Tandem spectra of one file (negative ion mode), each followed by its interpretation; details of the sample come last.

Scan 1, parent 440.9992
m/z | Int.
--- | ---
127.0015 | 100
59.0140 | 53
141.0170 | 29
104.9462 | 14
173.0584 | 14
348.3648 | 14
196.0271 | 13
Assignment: Probably not a sample metabolite as such: salt cluster ion, C10H12O10F3Na4-. RT 9.0 min. Energy setting: 77.

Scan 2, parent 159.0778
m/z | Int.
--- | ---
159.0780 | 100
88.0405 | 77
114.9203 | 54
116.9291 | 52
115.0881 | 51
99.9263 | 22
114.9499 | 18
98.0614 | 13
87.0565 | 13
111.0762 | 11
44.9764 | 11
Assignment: Ion formula C6H11N2O3-; adduct and structure open. A better scan would help confirm this. RT 9.0 min. Energy setting: 77.

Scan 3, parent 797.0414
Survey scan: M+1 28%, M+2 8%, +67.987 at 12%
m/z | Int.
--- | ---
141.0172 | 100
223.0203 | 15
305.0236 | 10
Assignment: Probably not a sample metabolite as such: salt cluster ion, C20H30O20Na9-. RT 9.0 min. Energy setting: 77.

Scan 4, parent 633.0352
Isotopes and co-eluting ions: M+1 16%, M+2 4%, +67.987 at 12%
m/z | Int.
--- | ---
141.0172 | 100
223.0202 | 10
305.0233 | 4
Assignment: Probably not a sample metabolite as such: salt cluster ion, C16H24O16Na7-. RT 9.0 min. Energy setting: 77.

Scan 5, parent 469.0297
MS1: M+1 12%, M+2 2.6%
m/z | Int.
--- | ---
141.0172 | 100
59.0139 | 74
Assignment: Probably not a sample metabolite as such: salt cluster ion, C12H18O12Na5-. RT 9.0 min. Energy setting: 77.

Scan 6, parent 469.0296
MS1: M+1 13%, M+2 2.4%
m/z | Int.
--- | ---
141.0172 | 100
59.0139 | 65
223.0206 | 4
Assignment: Probably not a sample metabolite as such: salt cluster ion, C12H18O12Na5-. RT 9.0 min. Energy setting: 77.

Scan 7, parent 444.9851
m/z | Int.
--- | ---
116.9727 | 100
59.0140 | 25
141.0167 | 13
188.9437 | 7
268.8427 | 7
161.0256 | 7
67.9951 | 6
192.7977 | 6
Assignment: Likely inorganic or metal-containing ion. A better scan would help confirm this. RT 9.0 min. Energy setting: 77.

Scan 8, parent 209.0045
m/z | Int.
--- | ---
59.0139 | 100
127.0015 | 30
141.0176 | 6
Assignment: Probably not a sample metabolite as such: salt cluster ion, C5H7O6Na2-. RT 9.0 min. Energy setting: 77.

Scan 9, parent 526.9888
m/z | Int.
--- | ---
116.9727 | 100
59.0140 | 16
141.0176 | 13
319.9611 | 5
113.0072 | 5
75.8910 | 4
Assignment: Likely inorganic or metal-containing ion. RT 9.0 min. Energy setting: 77.

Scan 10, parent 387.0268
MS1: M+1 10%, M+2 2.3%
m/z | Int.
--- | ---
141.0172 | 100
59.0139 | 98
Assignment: Probably not a sample metabolite as such: salt cluster ion, C10H15O10Na4-. RT 9.0 min. Energy setting: 77.

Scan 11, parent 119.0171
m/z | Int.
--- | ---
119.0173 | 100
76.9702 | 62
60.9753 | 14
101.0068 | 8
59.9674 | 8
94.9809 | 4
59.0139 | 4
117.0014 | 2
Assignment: Fragment formulas: 76.9702 CHO2S-, 60.9753 CHOS-. Best ion formula, uncertain: C4H7O2S-. RT 9.0 min. Energy setting: 77.

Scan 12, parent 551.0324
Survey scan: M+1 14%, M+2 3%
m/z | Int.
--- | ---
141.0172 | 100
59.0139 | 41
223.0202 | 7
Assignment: Probably not a sample metabolite as such: salt cluster ion, C14H21O14Na6-. RT 9.0 min. Energy setting: 77.

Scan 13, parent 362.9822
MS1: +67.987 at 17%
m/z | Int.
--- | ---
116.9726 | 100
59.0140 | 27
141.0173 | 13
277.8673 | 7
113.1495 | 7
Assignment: Probably not a sample metabolite as such: salt cluster ion, C8H12O8ClNa4-. RT 9.0 min. Energy setting: 77.

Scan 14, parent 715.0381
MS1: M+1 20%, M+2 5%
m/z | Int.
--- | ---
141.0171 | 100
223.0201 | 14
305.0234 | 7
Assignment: Probably not a sample metabolite as such: salt cluster ion, C18H27O18Na8-. RT 9.0 min. Energy setting: 77.

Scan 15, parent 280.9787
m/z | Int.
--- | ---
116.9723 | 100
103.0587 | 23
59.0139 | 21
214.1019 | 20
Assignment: Probably not a sample metabolite as such: salt cluster ion, C6H9O6ClNa3-. RT 9.0 min. Energy setting: 77.

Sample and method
Mass spectrometer: Thermo Orbitrap Exploris 240
Preparation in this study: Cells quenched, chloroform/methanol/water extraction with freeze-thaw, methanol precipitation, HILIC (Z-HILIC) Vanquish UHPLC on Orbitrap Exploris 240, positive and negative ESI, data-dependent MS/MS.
Run type: pooled QC
This injection: material: Bacterial cells
Data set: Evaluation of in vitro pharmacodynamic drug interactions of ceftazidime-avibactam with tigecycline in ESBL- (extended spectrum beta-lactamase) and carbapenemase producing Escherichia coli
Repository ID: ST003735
